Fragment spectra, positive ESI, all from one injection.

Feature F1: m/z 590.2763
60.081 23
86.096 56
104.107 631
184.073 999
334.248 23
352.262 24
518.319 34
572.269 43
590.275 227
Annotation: Small ions: 104.107 C5H14NO+, 86.096 C5H12N+. Often a marker: 104.107 (choline); isomers are possible. Candidate ion formulas, none certain: C25H45NNaO13+, score 0.17. Retention time: 933 s.

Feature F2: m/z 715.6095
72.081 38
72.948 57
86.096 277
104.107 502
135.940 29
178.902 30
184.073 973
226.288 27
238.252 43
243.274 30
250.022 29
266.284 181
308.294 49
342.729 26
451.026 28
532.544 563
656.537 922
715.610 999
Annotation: C41H84N2O5P+; most likely C41H85N2O6P as [M+H-H2O]+. No structure assigned. Retention time: 953 s.
Annotated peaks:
- 715.610 precursor
- 656.537 C38H75NO5P+ (C3H9N lost)
- 532.544 C36H70NO+
- 308.294 C20H38NO+
- 266.284 C18H36N+
- 238.252 C16H32N+
- 184.073 C5H15NO4P+
- 104.107 C5H14NO+
- 86.096 C5H12N+

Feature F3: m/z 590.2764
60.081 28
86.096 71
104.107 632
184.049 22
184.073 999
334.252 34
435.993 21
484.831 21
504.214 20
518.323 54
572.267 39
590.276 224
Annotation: Small ions: 104.107 C5H14NO+, 86.096 C5H12N+. Often a marker: 104.107 (choline); isomers are possible. Retention time: 942 s.

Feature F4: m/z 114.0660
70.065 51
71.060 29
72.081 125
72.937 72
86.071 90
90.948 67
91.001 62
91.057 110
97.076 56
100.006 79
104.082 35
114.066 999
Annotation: The ion is C4H8N3O+. This scan alone may not settle the call. Retention time: 956 s.

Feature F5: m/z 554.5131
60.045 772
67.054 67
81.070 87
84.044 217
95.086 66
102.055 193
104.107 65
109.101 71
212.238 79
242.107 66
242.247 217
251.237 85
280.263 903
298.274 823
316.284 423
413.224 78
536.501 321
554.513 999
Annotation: Probably Cer 34:1;O3, C34H67NO4, as [M+H]+. Retention time: 942 s.
Annotated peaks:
- 554.513 precursor
- 316.284 C18H38NO3+
- 298.274 C18H36NO2+
- 280.263 C18H34NO+
- 251.237 C17H31O+
- 242.247 C15H32NO+
- 212.238 C14H30N+
- 109.101 C8H13+
- 104.107 C5H14NO+
- 102.055 C4H8NO2+
- 95.086 C7H11+
- 84.044 C4H6NO+
- 81.070 C6H9+
- 67.054 C5H7+
- 60.045 C2H6NO+

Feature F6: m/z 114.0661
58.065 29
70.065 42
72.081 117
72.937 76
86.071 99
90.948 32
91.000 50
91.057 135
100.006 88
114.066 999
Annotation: The ion is C4H8N3O+. This scan alone may not settle the call. Retention time: 942 s.

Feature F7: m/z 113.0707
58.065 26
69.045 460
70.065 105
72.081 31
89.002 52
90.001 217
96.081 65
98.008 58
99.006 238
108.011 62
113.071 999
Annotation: C5H9N2O+; most likely C5H8N2O as [M+H]+. No structure assigned. Retention time: 946 s.

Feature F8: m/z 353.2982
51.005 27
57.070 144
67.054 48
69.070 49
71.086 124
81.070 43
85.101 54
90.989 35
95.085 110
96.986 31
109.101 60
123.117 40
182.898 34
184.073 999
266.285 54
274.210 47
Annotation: Small ions: 109.101 C8H13+, 95.085 C7H11+, 85.101 C6H13+, 71.086 C5H11+, 57.070 C4H9+. Retention time: 941 s.

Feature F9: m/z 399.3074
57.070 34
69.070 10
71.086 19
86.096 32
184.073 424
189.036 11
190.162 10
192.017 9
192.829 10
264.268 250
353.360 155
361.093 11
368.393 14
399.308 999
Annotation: Small ions: 86.096 C5H12N+, 57.070 C4H9+. Retention time: 956 s.

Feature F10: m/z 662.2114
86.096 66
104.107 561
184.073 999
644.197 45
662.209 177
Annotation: Small ions: 104.107 C5H14NO+, 86.096 C5H12N+. Often a marker: 104.107 (choline); isomers are possible. Retention time: 957 s.

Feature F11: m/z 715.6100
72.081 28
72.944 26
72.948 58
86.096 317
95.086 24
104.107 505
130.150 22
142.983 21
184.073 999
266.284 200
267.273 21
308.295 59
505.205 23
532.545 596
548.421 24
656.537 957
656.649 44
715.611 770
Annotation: C41H84N2O5P+; most likely C41H85N2O6P as [M+H-H2O]+. No structure assigned. Retention time: 946 s.
Annotated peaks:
- 715.611 precursor
- 656.537 C38H75NO5P+ (C3H9N lost)
- 532.545 C36H70NO+
- 308.295 C20H38NO+
- 266.284 C18H36N+
- 184.073 C5H15NO4P+
- 104.107 C5H14NO+
- 86.096 C5H12N+

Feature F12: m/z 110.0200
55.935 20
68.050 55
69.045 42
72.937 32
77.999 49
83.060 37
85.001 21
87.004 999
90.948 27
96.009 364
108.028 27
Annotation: Reads as magnesium adduct ion (MgC2H4N3O+). Retention time: 951 s.

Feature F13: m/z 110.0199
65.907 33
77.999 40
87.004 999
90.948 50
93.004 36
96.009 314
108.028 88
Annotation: Reads as magnesium adduct ion (MgC2H4N3O+). Retention time: 963 s.

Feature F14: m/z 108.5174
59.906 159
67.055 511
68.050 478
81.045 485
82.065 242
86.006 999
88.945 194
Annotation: No confident match or formula. Retention time: 940 s.

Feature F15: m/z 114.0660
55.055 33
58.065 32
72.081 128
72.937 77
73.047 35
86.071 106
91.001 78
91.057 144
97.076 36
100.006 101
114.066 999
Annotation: The ion is C4H8N3O+. This scan alone may not settle the call. Retention time: 949 s.

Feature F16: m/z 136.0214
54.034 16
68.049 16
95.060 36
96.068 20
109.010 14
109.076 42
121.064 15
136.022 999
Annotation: Tentative composition C7H6NS+. Retention time: 963 s.

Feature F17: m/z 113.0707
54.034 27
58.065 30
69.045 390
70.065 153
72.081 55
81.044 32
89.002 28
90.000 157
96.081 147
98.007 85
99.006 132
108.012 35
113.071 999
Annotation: C5H9N2O+; most likely C5H8N2O as [M+H]+. No structure assigned. Retention time: 939 s.

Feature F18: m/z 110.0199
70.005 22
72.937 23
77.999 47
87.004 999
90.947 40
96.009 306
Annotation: Reads as magnesium adduct ion (MgC2H4N3O+). Retention time: 938 s.

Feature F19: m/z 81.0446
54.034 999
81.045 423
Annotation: C4H5N2+; most likely C4H4N2 as [M+H]+. No structure assigned. This scan alone may not settle the call. Retention time: 939 s.
Ranked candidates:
- 31% Pyrimidine, c1cncnc1 as [M+H]+
- 6% 1H-imidazol-5-ylmethanol, OCc1cnc[nH]1 as [M+H-H2O]+
- 3% Pyrazine, c1cnccn1 as [M+H]+
- 60% none of these
Annotated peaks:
- 81.045 precursor
- 54.034 C3H4N+ (HCN lost)

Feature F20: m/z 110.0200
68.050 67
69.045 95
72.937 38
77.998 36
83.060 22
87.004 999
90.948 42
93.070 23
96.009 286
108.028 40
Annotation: Reads as magnesium adduct ion (MgC2H4N3O+). This scan alone may not settle the call. Retention time: 957 s.

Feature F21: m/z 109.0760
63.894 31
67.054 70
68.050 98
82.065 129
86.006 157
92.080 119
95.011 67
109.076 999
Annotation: The ion is C6H9N2+. Retention time: 940 s.

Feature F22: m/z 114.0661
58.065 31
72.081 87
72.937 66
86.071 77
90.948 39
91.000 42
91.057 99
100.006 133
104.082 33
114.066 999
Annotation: The ion is C4H8N3O+. This scan alone may not settle the call. Retention time: 963 s.

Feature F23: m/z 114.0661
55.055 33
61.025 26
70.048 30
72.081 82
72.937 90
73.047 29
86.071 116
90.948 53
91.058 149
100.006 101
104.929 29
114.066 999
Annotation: The ion is C4H8N3O+. Retention time: 934 s.

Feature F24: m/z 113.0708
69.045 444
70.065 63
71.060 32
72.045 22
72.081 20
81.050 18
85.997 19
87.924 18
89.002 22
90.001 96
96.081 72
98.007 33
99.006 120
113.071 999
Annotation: C5H9N2O+; most likely C5H8N2O as [M+H]+. No structure assigned. Retention time: 960 s.
Ranked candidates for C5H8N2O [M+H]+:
- 45% OCCn1ccnc1
- 55% none of these
Annotated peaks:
- 113.071 precursor
- 72.045 C3H6NO+ (C2H3N lost)
- 71.060 C3H7N2+ (C2H2O lost)
- 70.065 C4H8N+ (HNCO lost)
- 69.045 C3H5N2+ (C2H4O lost)

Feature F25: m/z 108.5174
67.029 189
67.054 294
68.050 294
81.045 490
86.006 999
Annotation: Unknown. Retention time: 946 s.

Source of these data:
Organism: Homo sapiens
Sample metadata: material: serum (reference material SRM 971); method: LC-MS/MS positive, data-dependent MS2 setting IE1
Study: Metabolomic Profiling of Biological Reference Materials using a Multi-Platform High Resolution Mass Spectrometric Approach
Tags: Metabolomics, Biofluid
